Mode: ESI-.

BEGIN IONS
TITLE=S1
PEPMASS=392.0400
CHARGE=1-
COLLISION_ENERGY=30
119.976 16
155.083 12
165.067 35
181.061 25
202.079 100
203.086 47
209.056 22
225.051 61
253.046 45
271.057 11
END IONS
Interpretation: No annotation. Retention time: 215 s.

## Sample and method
Instrument: Thermo Orbitrap Exploris 120
Run type: pooled QC
Sample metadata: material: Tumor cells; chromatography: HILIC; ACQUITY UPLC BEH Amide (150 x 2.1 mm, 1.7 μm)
Project: Comparative Untargeted Metabolomics of TIGAR-Knockout and Control HT29 CL.16E Cells
Repository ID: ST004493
